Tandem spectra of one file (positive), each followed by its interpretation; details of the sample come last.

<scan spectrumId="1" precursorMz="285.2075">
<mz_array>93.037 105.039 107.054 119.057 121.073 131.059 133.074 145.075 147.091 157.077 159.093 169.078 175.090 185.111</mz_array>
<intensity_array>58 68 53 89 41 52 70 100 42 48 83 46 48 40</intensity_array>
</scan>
No confident match or formula. Observed at 473 s.

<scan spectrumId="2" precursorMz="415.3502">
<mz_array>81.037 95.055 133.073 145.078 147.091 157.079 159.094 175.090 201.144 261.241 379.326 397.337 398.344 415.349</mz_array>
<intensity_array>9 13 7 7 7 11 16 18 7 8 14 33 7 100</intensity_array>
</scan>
Unknown. Observed at 518 s.

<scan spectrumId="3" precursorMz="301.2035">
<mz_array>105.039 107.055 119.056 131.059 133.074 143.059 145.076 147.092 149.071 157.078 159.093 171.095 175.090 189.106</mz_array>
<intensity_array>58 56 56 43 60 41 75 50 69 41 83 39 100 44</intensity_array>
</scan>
No confident match or formula. Observed at 479 s.

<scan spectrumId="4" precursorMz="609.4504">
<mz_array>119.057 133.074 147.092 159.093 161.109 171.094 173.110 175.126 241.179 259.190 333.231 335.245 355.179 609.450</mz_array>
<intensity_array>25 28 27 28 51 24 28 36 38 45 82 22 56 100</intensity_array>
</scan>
Not annotated. Observed at 521 s.

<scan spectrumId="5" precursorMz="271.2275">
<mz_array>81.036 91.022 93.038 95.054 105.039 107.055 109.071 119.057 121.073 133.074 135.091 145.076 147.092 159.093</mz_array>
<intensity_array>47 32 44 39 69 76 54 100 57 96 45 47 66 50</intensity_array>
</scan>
Unassigned. Observed at 498 s.

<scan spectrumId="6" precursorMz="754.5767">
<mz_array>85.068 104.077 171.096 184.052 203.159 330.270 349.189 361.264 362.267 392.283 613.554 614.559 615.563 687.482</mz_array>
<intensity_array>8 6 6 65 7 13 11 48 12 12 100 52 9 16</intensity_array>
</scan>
Ion formula probably C43H81NO7P+. Observed at 547 s.
Fragment ions: m/z 613.554 C41H73O3+

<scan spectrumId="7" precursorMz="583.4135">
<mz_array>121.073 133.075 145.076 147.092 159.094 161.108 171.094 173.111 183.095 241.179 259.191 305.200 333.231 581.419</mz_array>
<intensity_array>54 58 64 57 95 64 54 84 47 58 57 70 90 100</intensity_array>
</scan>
Unassigned. Observed at 491 s.

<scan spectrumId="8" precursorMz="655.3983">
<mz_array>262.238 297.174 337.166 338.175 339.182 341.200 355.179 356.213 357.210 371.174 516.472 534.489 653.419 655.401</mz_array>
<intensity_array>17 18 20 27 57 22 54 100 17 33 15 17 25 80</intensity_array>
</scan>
Ion formula probably C40H56NaO6+. This spectrum alone may not be enough to confirm it. Observed at 517 s.

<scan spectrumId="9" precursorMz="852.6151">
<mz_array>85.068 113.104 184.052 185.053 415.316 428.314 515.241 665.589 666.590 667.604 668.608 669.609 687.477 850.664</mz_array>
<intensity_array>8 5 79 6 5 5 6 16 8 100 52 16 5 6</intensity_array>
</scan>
Ion formula probably C48H87NO9P+. Observed at 548 s.
Fragment ions: m/z 668.608 C41H83NO3P+ | m/z 667.604 C45H79O3+ | m/z 515.241 C25H40O9P+ | m/z 428.314 C20H47NO6P+

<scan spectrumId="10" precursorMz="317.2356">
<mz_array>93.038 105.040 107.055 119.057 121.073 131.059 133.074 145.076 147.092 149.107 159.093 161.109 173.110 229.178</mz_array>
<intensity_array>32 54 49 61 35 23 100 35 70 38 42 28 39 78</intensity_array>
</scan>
Not annotated. Observed at 468 s.

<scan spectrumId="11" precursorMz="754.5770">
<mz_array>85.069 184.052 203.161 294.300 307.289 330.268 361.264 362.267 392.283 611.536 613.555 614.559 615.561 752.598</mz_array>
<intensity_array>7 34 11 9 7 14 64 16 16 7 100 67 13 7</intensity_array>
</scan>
Ion formula probably C43H81NO7P+. Observed at 507 s.
Fragment ions: m/z 613.555 C41H73O3+

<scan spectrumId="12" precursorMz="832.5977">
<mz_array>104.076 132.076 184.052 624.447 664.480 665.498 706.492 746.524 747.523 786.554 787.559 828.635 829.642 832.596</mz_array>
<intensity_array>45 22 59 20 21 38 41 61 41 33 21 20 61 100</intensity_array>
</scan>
Losses from the precursor: C2H6O to 786.554. Observed at 540 s.

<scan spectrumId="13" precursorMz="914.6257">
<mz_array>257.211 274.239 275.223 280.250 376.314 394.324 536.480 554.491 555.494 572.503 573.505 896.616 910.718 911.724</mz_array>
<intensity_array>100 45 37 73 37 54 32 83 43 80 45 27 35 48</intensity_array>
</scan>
Losses from the precursor: H2O to 896.616. Observed at 525 s.

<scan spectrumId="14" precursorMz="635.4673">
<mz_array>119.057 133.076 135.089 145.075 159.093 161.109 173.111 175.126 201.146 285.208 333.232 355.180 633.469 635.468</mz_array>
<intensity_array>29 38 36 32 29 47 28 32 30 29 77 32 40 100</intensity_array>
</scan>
No annotation. Observed at 535 s.

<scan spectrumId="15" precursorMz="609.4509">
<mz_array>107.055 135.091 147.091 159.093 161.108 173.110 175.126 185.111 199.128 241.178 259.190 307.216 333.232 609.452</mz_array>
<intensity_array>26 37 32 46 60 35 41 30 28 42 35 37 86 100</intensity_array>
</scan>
No confident match or formula. Observed at 479 s.

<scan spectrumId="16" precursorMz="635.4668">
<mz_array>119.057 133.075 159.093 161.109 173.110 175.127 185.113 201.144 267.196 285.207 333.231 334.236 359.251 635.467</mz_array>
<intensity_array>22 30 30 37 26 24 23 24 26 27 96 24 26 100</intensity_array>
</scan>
No confident match or formula. Observed at 492 s.

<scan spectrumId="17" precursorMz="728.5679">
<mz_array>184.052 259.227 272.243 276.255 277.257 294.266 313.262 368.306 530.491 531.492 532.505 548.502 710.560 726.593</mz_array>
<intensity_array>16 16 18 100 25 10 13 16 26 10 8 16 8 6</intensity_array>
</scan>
Ion formula probably C41H78NO9+. This scan alone may not settle the call. Observed at 554 s.

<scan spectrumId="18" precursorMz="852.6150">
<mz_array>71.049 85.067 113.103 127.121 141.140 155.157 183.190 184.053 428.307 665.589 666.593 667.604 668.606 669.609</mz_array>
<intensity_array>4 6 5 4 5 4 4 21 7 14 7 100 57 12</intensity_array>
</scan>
Ion formula probably C48H87NO9P+. Observed at 515 s.
Fragment ions: m/z 667.604 C45H79O3+ | m/z 665.589 C45H77O3+ | m/z 71.049 C4H7O+

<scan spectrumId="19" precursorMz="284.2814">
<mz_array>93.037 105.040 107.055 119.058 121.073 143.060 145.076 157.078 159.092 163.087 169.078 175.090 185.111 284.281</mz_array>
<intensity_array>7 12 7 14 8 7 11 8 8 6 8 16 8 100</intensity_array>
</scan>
No annotation. Observed at 481 s.

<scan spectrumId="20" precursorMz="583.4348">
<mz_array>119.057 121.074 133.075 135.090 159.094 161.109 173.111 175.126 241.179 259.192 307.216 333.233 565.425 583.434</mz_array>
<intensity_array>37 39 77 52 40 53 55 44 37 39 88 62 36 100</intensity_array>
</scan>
Not annotated. Observed at 466 s.

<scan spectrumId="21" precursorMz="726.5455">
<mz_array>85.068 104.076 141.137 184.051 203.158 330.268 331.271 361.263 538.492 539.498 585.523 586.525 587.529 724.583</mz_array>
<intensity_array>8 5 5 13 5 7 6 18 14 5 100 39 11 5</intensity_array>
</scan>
Ion formula probably C41H77NO7P+. Class: Glycerophospholipids. This scan alone may not settle the call. Observed at 515 s.
Fragment ions: m/z 585.523 C39H69O3+ | m/z 184.051 C12H8O2+•

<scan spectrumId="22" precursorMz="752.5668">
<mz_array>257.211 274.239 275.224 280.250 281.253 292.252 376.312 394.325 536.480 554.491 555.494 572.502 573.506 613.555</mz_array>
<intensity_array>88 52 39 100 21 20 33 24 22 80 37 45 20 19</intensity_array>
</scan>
Losses from the precursor: C6H12O6 to 572.502. Observed at 559 s.

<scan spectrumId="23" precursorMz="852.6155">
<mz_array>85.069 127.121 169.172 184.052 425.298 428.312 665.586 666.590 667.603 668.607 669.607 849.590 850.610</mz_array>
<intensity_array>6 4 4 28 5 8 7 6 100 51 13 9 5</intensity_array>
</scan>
Ion formula probably C48H87NO9P+. Observed at 488 s.
Fragment ions: m/z 667.603 C45H79O3+ | m/z 428.312 C20H47NO6P+

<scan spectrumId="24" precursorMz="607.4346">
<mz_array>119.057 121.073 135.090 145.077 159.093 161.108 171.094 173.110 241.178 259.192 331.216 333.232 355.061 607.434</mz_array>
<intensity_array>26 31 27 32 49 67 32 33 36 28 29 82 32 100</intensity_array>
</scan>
Unknown. Observed at 512 s.

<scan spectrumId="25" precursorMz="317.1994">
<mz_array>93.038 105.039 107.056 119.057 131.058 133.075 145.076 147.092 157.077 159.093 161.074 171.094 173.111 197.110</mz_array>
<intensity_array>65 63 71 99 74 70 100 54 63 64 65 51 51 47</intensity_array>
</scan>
Unknown. Observed at 504 s.

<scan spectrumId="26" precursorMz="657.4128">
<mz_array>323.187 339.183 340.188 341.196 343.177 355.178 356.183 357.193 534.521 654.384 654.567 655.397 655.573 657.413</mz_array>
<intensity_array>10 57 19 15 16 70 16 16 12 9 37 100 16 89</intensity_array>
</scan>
Ranked ion formulas (unconfirmed): C37H57N2O8+ (73% of fragment height). Observed at 463 s.

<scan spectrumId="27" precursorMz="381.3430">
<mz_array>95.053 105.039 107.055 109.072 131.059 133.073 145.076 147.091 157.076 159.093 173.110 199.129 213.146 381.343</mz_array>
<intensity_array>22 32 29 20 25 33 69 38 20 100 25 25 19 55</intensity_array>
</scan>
Unassigned. Observed at 503 s.

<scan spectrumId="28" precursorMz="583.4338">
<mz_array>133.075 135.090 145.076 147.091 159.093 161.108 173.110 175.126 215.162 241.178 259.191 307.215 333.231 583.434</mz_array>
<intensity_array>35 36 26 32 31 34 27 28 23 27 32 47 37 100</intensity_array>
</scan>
By mass alone: 161.108 C10H13N2+. Observed at 511 s.

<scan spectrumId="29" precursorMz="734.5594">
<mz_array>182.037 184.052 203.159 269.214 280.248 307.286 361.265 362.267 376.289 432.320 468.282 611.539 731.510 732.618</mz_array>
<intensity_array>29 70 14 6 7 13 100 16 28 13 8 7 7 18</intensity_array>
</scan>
Unassigned. Observed at 562 s.

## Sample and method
Source: Sarcophyton glaucum
Instrument: maXis
Study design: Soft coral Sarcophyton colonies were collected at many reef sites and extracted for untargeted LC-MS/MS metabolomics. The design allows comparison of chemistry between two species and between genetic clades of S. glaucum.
Latitude and longitude as deposited: 7.54 N, 134.47 E
Genotype: clade D
Material: soft coral tissue, dried
Extract: dichloromethane-methanol (1:1)
Method: C18 reverse phase, ESI positive, maXis
Dataset: Sarcophyton coral samples from Palau
